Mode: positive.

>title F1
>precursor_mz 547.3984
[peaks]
547.398 : 100
460.353 : 2
459.345 : 7 <C27H48NaO4+>
438.369 : 5
437.362 : 19
431.312 : 4 <C25H44NaO4+>
410.336 : 3
409.333 : 11 <C25H45O4+>
295.227 : 5 <C18H31O3+>
277.216 : 4 <C18H29O2+>
274.254 : 4
265.254 : 2
265.141 : 10 <C13H22NaO4+>
260.236 : 3
244.162 : 4
243.159 : 15 <C13H23O4+>
135.116 : 2 <C10H15+>
99.082 : 3
Assignment: Ion formula probably C31H56NaO6+. Observed at 654 s.

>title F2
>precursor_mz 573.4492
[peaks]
573.447 : 100 <C34H62NaO5+ (precursor)>
571.485 : 3
570.483 : 3
507.400 : 5
457.331 : 2 <C27H46NaO4+>
437.361 : 2 <C25H50NaO4+>
436.348 : 4
435.351 : 9
318.208 : 3
317.209 : 14 <C18H30NaO3+>
295.227 : 6 <C18H31O3+>
293.172 : 4 <C15H26NaO4+>
277.214 : 6 <C16H30NaO2+>
271.192 : 6
261.219 : 2 <C16H30NaO+>
137.095 : 3 <C9H13O+>
135.114 : 2
99.080 : 2 <C6H11O+>
Assignment: Ion formula probably C34H62NaO5+. A better scan would help confirm this. Observed at 655 s.

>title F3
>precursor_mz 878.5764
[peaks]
878.580 : 4 <C45H85NO13P+ (precursor)>
860.561 : 2
842.550 : 3
795.531 : 3
794.535 : 5 <C44H77NO9P+>
577.513 : 8
576.507 : 41
575.503 : 100 <C37H67O4+>
304.080 : 4
286.072 : 2
263.238 : 2
239.238 : 4
220.036 : 8
206.104 : 3
188.092 : 5 <C8H14NO4+>
184.073 : 10 <C5H15NO4P+>
152.073 : 2
Assignment: [M+H]+ of C45H84NO13P; a weak lead is CCCCCC=CCC=CCCCCCCCC(=O)OC(COC(=O)CCCCCCCCCCCCCCC)COP(=O)(O)OCCNCC1(O)OCC(O)C(O)C1O or something close to it. Class: Glycerophospholipids. Observed at 655 s.
Chance of each structure for C45H84NO13P [M+H]+: CCCCCC=CCC=CCCCCCCCC(=O)OC(COC(=O)CCCCCCCCCCCCCCC)COP(=O)(O)OCCNCC1(O)OCC(O)C(O)C1O, p=0.60; not listed, p=0.40

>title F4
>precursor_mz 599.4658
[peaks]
599.465 : 100 <C36H64NaO5+ (precursor)>
597.440 : 1
447.292 : 1
409.269 : 1
319.213 : 1
318.213 : 2
317.208 : 10 <C18H30NaO3+>
295.233 : 1
145.087 : 1 <C7H13O3+>
Assignment: Ion C36H64NaO5+, likely [M+Na]+ of C36H64O5; structure open. Class: Fatty Acyls. Observed at 657 s.

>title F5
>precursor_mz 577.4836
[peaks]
575.417 : 5
574.419 : 12
297.234 : 3
296.231 : 20
295.227 : 100 <C18H31O3+>
278.220 : 17
277.216 : 78 <C18H29O2+>
249.223 : 9
241.197 : 3
221.154 : 4
151.111 : 7 <C10H15O+>
149.132 : 4
147.117 : 4 <C11H15+>
139.112 : 4 <C9H15O+>
137.096 : 9 <C9H13O+>
135.117 : 4 <C10H15+>
121.102 : 6 <C9H13+>
109.101 : 3
Assignment: Ion formula probably C36H65O5+. Another ion of the same compound would help confirm this. Observed at 658 s.

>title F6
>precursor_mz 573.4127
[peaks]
573.412 : 100 <C33H58NaO6+ (precursor)>
485.358 : 7
464.382 : 4
463.379 : 11 <C29H51O4+>
429.300 : 4
296.233 : 5
295.225 : 50 <C16H32NaO3+>
293.174 : 6
277.217 : 31 <C18H29O2+>
272.194 : 5
271.192 : 15
249.220 : 8
149.133 : 4 <C11H17+>
137.095 : 8 <C7H14NaO+>
127.113 : 5 <C8H15O+>
121.104 : 5
109.101 : 6 <C8H13+>
95.088 : 4
Assignment: Ion formula probably C33H58NaO6+. Observed at 658 s.

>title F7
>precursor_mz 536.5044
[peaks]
534.489 : 6
534.425 : 5
518.494 : 7 <C34H64NO2+>
426.366 : 6
425.362 : 17
419.311 : 5
397.331 : 11
369.299 : 15
293.173 : 5
285.204 : 5
282.278 : 15
281.268 : 9
280.261 : 24
263.256 : 23
262.253 : 100 <C18H32N+>
256.263 : 7 <C16H34NO+>
250.254 : 7 <C17H32N+>
127.111 : 12 <C8H15O+>
Assignment: A weak lead: Cer 34:2;O2, C34H65NO3, [M+H]+. Another ion of the same compound would help confirm this. Observed at 660 s.

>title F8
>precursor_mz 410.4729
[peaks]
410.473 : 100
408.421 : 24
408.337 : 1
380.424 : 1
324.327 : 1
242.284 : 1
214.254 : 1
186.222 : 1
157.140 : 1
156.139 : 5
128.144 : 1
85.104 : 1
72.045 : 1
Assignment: Ion formula probably C28H60N+. A better scan would help confirm this. Observed at 661 s.

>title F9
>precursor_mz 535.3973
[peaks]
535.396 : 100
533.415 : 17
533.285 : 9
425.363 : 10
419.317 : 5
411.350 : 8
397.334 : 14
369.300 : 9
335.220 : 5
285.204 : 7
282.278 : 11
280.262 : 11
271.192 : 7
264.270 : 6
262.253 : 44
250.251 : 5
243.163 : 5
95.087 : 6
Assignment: The ion is C30H56NaO6+. A better scan would help confirm this. Observed at 661 s.

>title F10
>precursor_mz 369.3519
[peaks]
369.353 : 64 <C27H45+ (precursor)>
215.180 : 21 <C16H23+>
201.164 : 15 <C15H21+>
189.164 : 14 <C14H21+>
175.148 : 36 <C13H19+>
173.136 : 14
161.133 : 79 <C12H17+>
149.131 : 24
147.116 : 100 <C11H15+>
135.117 : 43 <C10H15+>
133.099 : 25
123.116 : 30 <C9H15+>
121.103 : 15
119.085 : 20 <C9H11+>
109.102 : 30 <C8H13+>
107.085 : 22 <C8H11+>
105.068 : 13
95.086 : 16 <C7H11+>
Assignment: Tentatively Cholesterol, CC(C)CCCC(C)C1CCC2C3CC=C4CC(O)CCC4(C)C3CCC12C (C27H46O, [M+H-H2O]+). Class: Steroids and steroid derivatives. Observed at 661 s.
Chance of each structure for C27H46O [M+H-H2O]+: Cholesterol, CC(C)CCCC(C)C1CCC2C3CC=C4CC(O)CCC4(C)C3CCC12C, p=0.60; not listed, p=0.40

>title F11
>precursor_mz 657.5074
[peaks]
657.507 : 100 <C39H70NaO6+ (precursor)>
378.269 : 1
377.266 : 1 <C21H38NaO4+>
375.257 : 1
339.285 : 1
338.274 : 1
337.278 : 1
321.241 : 2 <C18H34NaO3+>
319.226 : 1 <C20H31O3+>
Assignment: Ion formula probably C39H70NaO6+. A better scan would help confirm this. Observed at 668 s.

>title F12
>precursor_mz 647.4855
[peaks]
647.486 : 100 <C37H68NaO7+ (precursor)>
645.470 : 18
561.450 : 2
560.438 : 3
559.435 : 8
537.456 : 3
531.402 : 5 <C31H56NaO5+>
448.314 : 2
447.309 : 5 <C25H44NaO5+>
419.278 : 3 <C23H40NaO5+>
355.284 : 4 <C21H39O4+>
328.258 : 3
327.254 : 8 <C19H35O4+>
323.253 : 2
322.245 : 3
321.240 : 11 <C18H34NaO3+>
293.209 : 6 <C16H30NaO3+>
263.163 : 2 <C14H24NaO3+>
Assignment: Ion formula probably C37H68NaO7+. A better scan would help confirm this. Observed at 668 s.

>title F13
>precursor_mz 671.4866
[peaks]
671.486 : 100 <C39H68NaO7+ (precursor)>
668.418 : 3
585.450 : 5
583.435 : 5
557.423 : 4
447.307 : 3
415.249 : 5
409.325 : 5
389.224 : 3
383.315 : 5 <C23H43O4+>
381.297 : 4 <C21H42NaO4+>
355.281 : 4 <C19H40NaO4+>
353.270 : 6 <C21H37O4+>
349.127 : 4 <C16H22NaO7+>
321.242 : 4 <C20H33O3+>
293.215 : 4
289.178 : 9 <C16H26NaO3+>
263.162 : 10 <C14H24NaO3+>
Assignment: Ion formula probably C39H68NaO7+. Observed at 670 s.

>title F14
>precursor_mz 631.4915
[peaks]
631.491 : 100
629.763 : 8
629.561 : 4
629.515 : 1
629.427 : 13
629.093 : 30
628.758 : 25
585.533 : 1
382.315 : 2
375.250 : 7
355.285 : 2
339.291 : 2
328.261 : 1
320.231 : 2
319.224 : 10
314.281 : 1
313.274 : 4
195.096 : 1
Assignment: Ion formula probably C37H68NaO6+. Observed at 671 s.

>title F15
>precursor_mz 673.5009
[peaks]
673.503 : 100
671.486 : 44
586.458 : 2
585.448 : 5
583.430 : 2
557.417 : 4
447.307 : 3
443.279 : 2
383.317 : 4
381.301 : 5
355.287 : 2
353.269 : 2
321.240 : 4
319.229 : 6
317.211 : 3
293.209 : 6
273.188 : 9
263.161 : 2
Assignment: Ion formula probably C39H70NaO7+. A better scan would help confirm this. Observed at 672 s.

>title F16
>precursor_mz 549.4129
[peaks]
549.413 : 100 <C31H58NaO6+ (precursor)>
434.332 : 2
433.327 : 8
412.351 : 7
411.348 : 19 <C25H47O4+>
405.295 : 3
383.318 : 8
377.266 : 4 <C21H38NaO4+>
355.284 : 7 <C21H39O4+>
349.235 : 6 <C19H34NaO4+>
328.261 : 2
327.252 : 10 <C17H36NaO4+>
321.202 : 5
300.224 : 4
299.223 : 12 <C17H31O4+>
155.143 : 3 <C10H19O+>
127.112 : 4 <C8H15O+>
99.080 : 3 <C6H11O+>
Assignment: Ion formula probably C31H58NaO6+. Observed at 674 s.

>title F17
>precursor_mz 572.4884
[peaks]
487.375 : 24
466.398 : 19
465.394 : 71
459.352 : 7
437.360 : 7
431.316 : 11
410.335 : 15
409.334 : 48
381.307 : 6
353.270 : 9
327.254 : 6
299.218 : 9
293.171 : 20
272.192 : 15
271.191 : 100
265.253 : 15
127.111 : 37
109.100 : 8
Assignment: Ion formula probably C33H66NO6+. Observed at 680 s.

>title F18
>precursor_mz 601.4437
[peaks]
601.444 : 100 <C35H62NaO6+ (precursor)>
535.437 : 2 <C33H59O5+>
514.389 : 2
513.393 : 6
492.416 : 4
491.411 : 13 <C31H55O4+>
429.297 : 5 <C25H42NaO4+>
409.334 : 2
408.317 : 2
407.319 : 6
322.209 : 2
321.205 : 5 <C17H30NaO4+>
319.190 : 2
300.222 : 4
299.223 : 14 <C17H31O4+>
297.209 : 4
155.143 : 3 <C10H19O+>
135.117 : 2 <C10H15+>
Assignment: Ion formula probably C35H62NaO6+. Observed at 684 s.

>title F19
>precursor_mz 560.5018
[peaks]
560.501 : 77 <C34H67NNaO3+ (precursor)>
558.490 : 22
557.481 : 6
425.364 : 6
294.244 : 7 <C18H32NO2+>
282.282 : 18
265.274 : 7
264.270 : 100 <C18H34N+>
252.270 : 12 <C17H34N+>
121.101 : 5 <C9H13+>
Assignment: Probably Cer 34:1;O2, C34H67NO3, as [M+Na]+. Another ion of the same compound would help confirm this. Observed at 686 s.

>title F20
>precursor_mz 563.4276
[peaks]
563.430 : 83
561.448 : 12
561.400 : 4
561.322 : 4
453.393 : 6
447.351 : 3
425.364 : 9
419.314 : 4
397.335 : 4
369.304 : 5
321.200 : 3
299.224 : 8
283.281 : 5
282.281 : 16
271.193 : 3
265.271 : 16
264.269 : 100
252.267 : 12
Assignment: The ion is C32H60NaO6+. A better scan would help confirm this. Some main peaks are unassigned, so the spectrum may be mixed. Observed at 689 s.

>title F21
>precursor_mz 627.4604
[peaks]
627.460 : 100 <C37H64NaO6+ (precursor)>
624.038 : 6
563.430 : 10
562.450 : 5
561.452 : 11 <C35H61O5+>
540.407 : 3
539.409 : 5
518.431 : 6
517.427 : 12 <C33H57O4+>
405.297 : 4 <C23H42NaO4+>
355.288 : 3
349.239 : 5
337.274 : 4 <C21H37O3+>
328.263 : 3
327.254 : 8 <C19H35O4+>
313.272 : 12
299.223 : 3
183.173 : 3
Assignment: The ion is C37H64NaO6+. Class: Glycerolipids. A better scan would help confirm this. Observed at 689 s.

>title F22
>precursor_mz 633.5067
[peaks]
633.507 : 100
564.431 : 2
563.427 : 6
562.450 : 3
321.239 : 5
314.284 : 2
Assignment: Ion formula probably C37H70NaO6+. Observed at 691 s.

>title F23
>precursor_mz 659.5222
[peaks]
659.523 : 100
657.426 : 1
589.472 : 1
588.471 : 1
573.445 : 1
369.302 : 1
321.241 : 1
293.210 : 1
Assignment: Ion formula probably C39H72NaO6+. A better scan would help confirm this. Observed at 692 s.

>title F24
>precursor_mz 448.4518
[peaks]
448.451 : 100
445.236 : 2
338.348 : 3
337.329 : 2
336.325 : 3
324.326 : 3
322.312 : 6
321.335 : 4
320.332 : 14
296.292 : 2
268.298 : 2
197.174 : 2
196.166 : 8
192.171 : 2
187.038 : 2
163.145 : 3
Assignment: Ion formula probably C30H58NO+. Observed at 693 s.

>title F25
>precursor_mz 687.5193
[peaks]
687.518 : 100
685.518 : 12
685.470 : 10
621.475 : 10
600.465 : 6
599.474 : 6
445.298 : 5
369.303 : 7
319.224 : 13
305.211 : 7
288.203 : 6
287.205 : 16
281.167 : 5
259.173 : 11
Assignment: Ion formula probably C40H72NaO7+. A better scan would help confirm this. Observed at 693 s.

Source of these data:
Source given for the study: food metagenome
Mass spectrometer: maXis
Extract: ethanol-water
Material: food
Method: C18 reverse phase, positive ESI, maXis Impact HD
Study: GFOP - Food - Plate1-26;28
Tags: Food, Global FoodOmics, GFOP, Beverage
